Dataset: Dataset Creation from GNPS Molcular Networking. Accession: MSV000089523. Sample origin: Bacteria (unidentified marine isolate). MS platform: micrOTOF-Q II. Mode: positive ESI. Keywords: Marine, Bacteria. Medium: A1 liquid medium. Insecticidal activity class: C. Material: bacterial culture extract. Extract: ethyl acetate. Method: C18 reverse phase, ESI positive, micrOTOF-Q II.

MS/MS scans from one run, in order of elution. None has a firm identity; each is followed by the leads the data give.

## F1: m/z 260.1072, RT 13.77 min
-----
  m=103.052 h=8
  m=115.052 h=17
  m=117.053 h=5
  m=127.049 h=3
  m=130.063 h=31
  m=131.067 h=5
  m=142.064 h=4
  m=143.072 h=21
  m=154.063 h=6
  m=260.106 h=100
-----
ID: Fragments with one fitting formula: 117.053 C5H9O3+. Candidate ion formulas, none certain: C10H18N3O3S+ (82% of fragment height). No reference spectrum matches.

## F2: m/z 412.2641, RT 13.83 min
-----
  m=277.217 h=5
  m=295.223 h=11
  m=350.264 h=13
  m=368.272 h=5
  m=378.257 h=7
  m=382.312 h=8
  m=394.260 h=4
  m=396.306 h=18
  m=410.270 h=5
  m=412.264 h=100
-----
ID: Likely formula C20H39NO6 ([M+Na]+, ion C20H39NNaO6+). This ion alone may not settle the call. (p = 0.91).
Peak assignments: 277.217 C18H29O2+; 350.264 C19H37NNaO3+ (CH2O3 lost); 368.272 C19H39NNaO4+ (CO2 lost); 412.264 precursor

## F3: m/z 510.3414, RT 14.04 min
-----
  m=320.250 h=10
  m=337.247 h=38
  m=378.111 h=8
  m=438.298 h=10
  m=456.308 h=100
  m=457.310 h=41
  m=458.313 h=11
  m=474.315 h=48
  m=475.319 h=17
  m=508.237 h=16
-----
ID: Likely formula C28H47NO7 ([M+H]+, ion C28H48NO7+). (p = 0.73).
Peak assignments: 438.298 C28H40NO3+ (H8O4 lost); 456.308 C28H42NO4+ (3 H2O lost); 474.315 C28H44NO5+ (2 H2O lost)

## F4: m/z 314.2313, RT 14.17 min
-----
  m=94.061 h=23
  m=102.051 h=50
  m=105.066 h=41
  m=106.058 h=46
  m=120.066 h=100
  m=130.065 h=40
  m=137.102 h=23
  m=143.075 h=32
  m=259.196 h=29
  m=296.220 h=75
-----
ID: Ion formula probably C17H32NO4+. Much of the strong signal is not assigned to this ion.

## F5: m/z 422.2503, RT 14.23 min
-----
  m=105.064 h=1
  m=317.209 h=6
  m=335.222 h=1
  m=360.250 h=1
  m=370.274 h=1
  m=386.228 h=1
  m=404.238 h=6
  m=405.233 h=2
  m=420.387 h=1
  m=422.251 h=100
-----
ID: Neutral losses: H2O to 404.238, 2 H2O to 386.228. Candidate ion formulas, none certain: C18H36N3O8+ (61% of fragment height). If right, neutral C18H35N3O8, [M+H]+. If C18H36N3O8+: peaks explained: 404.238 C18H34N3O7+, 386.228 C18H32N3O6+, 360.250 C17H34N3O5+, 317.209 C15H29N2O5+, 105.064 C3H9N2O2+. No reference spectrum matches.

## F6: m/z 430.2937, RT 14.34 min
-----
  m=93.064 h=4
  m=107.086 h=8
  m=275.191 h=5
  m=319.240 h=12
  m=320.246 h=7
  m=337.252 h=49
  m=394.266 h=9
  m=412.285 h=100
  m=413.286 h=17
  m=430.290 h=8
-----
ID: [M+H-2H2O]+ of C26H43NO6; a weak lead is glycocholic acid, CC(CCC(=O)NCC(=O)O)C1CCC2C3C(O)CC4CC(O)CCC4(C)C3CC(O)C12C or something close to it. (p = 0.63).
Ranked candidates: glycocholic acid, CC(CCC(=O)NCC(=O)O)C1CCC2C3C(O)CC4CC(O)CCC4(C)C3CC(O)C12C as [M+H-2H2O]+ 0.17; CC(CCC(=O)NCC(=O)O)C1CCC2C3C(O)C=C4CC(O)CCC4(C)C3CCC12C as [M+H-H2O]+ 0.07; glycohyocholic acid, CC(CCC(=O)NCC(=O)O)C1CCC2C3C(O)C(O)C4CC(O)CCC4(C)C3CCC12C as [M+H-2H2O]+ 0.06; CC(CCC(=O)NCC(=O)O)C1CCC2C3CCC4CC(=O)CCC4(C)C3CC(O)C12C as [M+H-H2O]+ (in silico) 0.03; other 0.67
Peak assignments: 107.086 C8H11+; 319.240 C24H31+; 337.252 C24H33O+ (C2H7NO3 lost); 412.285 C26H38NO3+ (H2O lost); 430.290 precursor

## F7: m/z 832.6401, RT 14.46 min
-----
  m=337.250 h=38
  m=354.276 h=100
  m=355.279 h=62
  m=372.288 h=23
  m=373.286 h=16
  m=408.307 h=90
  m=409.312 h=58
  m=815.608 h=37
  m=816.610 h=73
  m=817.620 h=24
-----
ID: Ion formula probably C48H86N3O8+. This ion alone may not settle the call. (p = 0.81).
Peak assignments: 355.279 C21H39O4+; 815.608 C48H83N2O8+ (NH3 lost); 816.610 C47H82N3O8+ (CH4 lost)

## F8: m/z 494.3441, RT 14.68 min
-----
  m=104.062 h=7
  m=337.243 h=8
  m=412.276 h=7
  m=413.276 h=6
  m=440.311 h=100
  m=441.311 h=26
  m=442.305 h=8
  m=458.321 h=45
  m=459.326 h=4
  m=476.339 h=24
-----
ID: Likely formula C28H47NO6 ([M+H]+, ion C28H48NO6+). Class: Steroids and steroid derivatives. (p = 0.90).
Ranked candidates for C28H47NO6 [M+H]+: CCOC(=O)CNC(=O)CCC(C)C1CCC2C3C(O)CC4CC(O)CCC4(C)C3CC(O)C12C 0.20; other 0.80
Peak assignments: 440.311 C28H42NO3+ (3 H2O lost); 458.321 C28H44NO4+ (2 H2O lost); 476.339 C28H46NO5+ (H2O lost)

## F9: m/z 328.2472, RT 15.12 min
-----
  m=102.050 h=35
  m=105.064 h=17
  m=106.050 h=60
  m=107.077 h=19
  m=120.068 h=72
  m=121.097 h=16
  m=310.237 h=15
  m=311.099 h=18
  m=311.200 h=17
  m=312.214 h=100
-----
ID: Ion formula probably C18H34NO4+.

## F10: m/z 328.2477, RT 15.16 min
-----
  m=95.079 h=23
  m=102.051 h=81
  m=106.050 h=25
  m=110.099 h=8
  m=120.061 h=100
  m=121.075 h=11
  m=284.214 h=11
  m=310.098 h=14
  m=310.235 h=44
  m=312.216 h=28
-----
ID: Ion formula probably C18H34NO4+. Much of the strong signal is not assigned to this ion.

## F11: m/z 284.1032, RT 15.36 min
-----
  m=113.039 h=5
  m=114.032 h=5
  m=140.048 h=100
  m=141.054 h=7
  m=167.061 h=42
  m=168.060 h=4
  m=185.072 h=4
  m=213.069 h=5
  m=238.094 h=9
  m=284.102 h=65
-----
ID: [M+H]+ of C15H13N3O3; best candidate, uncertain: 2-(9H-pyrido[3,4-b]indole-3-carbonylamino)propanoic acid, CC(NC(=O)c1cc2c(cn1)[nH]c1ccccc12)C(=O)O. This scan alone may not settle the call. (p = 0.55).
Ranked candidates for C15H13N3O3 [M+H]+: 2-(9H-pyrido[3,4-b]indole-3-carbonylamino)propanoic acid, CC(NC(=O)c1cc2c(cn1)[nH]c1ccccc12)C(=O)O 0.55; CC(NC(=O)c1nccc2c1[nH]c1ccccc12)C(=O)O (in silico) 0.04; other 0.41
Peak assignments: 113.039 C9H5+; 140.048 C10H6N+; 167.061 C11H7N2+; 238.094 C14H12N3O+ (CH2O2 lost); 284.102 precursor

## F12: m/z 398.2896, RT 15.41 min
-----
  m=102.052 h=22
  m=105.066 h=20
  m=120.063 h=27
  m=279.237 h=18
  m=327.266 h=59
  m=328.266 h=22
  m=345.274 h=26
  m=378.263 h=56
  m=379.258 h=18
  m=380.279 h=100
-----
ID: Ion formula probably C22H40NO5+.

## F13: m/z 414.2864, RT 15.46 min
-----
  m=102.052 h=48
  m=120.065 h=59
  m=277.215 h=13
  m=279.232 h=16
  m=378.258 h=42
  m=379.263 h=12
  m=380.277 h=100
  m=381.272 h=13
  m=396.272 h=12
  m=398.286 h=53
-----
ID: Likely formula C22H39NO6 ([M+H]+, ion C22H40NO6+).

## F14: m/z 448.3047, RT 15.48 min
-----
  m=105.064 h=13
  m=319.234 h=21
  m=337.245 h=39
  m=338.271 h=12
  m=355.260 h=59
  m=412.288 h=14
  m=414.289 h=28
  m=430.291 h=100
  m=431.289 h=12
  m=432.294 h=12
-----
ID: Likely formula C26H41NO5 ([M+H]+, ion C26H42NO5+). (p = 0.82).
Ranked candidates for C26H41NO5 [M+H]+: 7-oxo-glycolithocholate, CC(CCC(=O)NCC(=O)O)C1CCC2C3C(=O)CC4CC(O)CCC4(C)C3CCC12C 0.20; other 0.80
Peak assignments: 355.260 C24H35O2+ (C2H7NO3 lost); 430.291 C26H40NO4+ (H2O lost)

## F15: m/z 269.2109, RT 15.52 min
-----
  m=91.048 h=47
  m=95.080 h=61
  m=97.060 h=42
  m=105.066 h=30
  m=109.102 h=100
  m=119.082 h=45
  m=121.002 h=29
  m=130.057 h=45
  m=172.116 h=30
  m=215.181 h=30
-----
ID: Fragments with one fitting formula: 109.102 C8H13+. Formula: undetermined. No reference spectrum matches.

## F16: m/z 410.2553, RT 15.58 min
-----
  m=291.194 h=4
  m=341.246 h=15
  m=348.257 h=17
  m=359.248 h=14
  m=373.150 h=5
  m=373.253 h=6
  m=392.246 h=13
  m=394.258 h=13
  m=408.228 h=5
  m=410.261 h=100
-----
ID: Neutral losses: H2O to 392.246. Formula: undetermined. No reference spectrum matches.

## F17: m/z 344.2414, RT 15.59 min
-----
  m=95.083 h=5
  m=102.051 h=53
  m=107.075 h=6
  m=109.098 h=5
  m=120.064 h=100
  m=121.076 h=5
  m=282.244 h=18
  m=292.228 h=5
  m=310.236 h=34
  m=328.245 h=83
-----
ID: Likely formula C18H33NO5 ([M+H]+, ion C18H34NO5+).

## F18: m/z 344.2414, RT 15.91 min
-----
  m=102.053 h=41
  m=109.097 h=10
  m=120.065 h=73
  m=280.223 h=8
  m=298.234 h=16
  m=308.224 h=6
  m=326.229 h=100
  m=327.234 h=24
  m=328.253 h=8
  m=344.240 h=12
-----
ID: Neutral losses: H2O to 326.229, CH2O2 to 298.234. Candidate ion formulas, none certain: C18H34NO5+ (64% of fragment height). If right, neutral C18H33NO5, [M+H]+. If C18H34NO5+: main product ions: 326.229 C18H32NO4+, 308.224 C18H30NO3+, 298.234 C17H32NO3+, 280.223 C17H30NO2+, 120.065 C4H10NO3+, 102.053 C4H8NO2+. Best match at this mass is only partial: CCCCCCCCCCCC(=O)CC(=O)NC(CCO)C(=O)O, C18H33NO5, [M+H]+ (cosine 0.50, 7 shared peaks). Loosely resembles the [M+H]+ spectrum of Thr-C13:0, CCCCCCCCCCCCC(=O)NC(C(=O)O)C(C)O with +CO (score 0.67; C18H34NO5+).

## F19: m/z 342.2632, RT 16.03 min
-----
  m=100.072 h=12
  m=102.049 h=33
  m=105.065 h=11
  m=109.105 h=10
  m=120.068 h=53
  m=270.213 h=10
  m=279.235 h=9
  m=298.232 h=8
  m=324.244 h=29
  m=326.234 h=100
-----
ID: Formula: undetermined. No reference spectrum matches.

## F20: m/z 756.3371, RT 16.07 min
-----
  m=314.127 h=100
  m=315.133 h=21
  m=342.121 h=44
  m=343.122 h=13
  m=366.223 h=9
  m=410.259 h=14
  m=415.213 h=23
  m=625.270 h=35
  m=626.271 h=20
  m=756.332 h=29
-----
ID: Candidate ion formulas, none certain: C43H50NO11+ (100% of fragment height). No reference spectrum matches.

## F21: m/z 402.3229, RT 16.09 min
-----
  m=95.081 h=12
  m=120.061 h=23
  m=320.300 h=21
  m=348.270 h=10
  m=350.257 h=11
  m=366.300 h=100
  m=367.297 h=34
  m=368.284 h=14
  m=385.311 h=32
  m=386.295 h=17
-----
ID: Ion formula probably C22H44NO5+. Much of the strong signal is not assigned to this ion.

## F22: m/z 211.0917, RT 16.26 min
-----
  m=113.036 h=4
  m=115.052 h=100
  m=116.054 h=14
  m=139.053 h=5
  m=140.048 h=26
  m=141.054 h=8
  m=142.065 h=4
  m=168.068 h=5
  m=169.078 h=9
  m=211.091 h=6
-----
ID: Candidate ion formulas, none certain: C10H15N2OS+ (57% of fragment height). If right, neutral C10H14N2OS, [M+H]+. If C10H15N2OS+: fragment formulas: 169.078 C8H13N2S+, 115.052 C9H7+. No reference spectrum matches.

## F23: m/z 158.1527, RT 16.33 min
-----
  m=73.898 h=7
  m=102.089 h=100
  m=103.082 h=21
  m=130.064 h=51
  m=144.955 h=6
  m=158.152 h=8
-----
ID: Ion formula probably C9H20NO+. This scan alone may not settle the call. (p = 0.70).
Peak assignments: 102.089 C5H12NO+ (C4H8 lost); 158.152 precursor

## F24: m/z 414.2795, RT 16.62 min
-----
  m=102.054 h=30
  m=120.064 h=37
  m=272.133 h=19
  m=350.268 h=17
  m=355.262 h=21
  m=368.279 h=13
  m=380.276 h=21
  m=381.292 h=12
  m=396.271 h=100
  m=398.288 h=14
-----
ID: Fragments with one fitting formula: 120.064 C4H10NO3+, 102.054 C4H8NO2+. Candidate ion formulas, none certain: C20H41NNaO6+ (77% of fragment height). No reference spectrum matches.

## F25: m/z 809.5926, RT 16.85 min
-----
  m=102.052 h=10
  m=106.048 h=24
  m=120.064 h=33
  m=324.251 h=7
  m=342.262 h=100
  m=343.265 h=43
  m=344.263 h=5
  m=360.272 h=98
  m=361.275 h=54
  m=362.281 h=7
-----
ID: Fragments with one fitting formula: 120.064 C4H10NO3+, 106.048 C3H8NO3+. Formula: undetermined. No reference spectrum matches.

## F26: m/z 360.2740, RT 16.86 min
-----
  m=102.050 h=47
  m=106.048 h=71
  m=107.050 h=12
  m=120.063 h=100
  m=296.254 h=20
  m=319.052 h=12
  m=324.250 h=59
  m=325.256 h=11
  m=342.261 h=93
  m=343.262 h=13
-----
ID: Likely formula C19H37NO5 ([M+H]+, ion C19H38NO5+). (p = 0.95).
Peak assignments: 106.048 C3H8NO3+; 296.254 C18H34NO2+ (CH2O2 + H2O lost); 324.250 C19H34NO3+ (2 H2O lost); 342.261 C19H36NO4+ (H2O lost)

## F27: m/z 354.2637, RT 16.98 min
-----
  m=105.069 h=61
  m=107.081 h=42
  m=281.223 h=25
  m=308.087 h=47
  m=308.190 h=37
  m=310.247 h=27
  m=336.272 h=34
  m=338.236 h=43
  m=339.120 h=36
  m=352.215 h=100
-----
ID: Ion formula probably C20H36NO4+.

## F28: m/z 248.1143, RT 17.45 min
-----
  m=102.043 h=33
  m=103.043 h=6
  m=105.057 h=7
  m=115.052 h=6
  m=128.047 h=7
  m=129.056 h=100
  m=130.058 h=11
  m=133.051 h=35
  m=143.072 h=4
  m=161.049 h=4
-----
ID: Formula: undetermined. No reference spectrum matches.

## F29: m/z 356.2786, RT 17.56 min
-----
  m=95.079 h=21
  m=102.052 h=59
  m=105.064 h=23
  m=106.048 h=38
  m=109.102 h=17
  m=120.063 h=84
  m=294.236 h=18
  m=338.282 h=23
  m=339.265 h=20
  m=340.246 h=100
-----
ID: Ion formula probably C20H38NO4+. (p = 0.60).
Peak assignments: 106.048 C3H8NO3+; 109.102 C8H13+; 120.063 C4H10NO3+; 340.246 C19H34NO4+ (CH4 lost)

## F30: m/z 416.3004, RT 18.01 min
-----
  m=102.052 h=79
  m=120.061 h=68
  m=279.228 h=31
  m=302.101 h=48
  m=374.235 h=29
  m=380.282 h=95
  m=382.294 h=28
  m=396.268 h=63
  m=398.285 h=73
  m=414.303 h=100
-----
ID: Ion formula probably C22H42NO6+. Much of the strong signal is not assigned to this ion.

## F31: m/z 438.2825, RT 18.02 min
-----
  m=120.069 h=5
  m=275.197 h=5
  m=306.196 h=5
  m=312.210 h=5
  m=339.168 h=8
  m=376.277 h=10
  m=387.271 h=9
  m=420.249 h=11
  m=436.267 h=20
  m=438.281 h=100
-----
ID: Formula: undetermined. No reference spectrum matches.

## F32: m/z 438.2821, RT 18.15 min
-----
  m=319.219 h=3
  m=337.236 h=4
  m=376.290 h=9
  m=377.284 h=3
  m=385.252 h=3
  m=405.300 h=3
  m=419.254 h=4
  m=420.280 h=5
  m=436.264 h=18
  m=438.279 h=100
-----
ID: Ion formula C22H41NNaO6+; adduct and structure open. This ion alone may not settle the call.

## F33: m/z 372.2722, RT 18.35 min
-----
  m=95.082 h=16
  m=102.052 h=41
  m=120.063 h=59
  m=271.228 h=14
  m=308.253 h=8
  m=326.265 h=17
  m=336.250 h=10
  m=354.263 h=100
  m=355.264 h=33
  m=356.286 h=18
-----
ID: Ion formula probably C20H38NO5+. This scan alone may not settle the call. (p = 0.73).
Peak assignments: 120.063 C4H10NO3+; 326.265 C19H36NO3+ (CH2O2 lost); 336.250 C20H34NO3+ (2 H2O lost); 354.263 C20H36NO4+ (H2O lost)

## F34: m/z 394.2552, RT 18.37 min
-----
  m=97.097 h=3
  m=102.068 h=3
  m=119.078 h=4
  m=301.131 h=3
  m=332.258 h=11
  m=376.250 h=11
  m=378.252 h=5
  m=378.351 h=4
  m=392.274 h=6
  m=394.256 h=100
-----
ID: Ion formula probably C20H37NNaO5+. This ion alone may not settle the call.
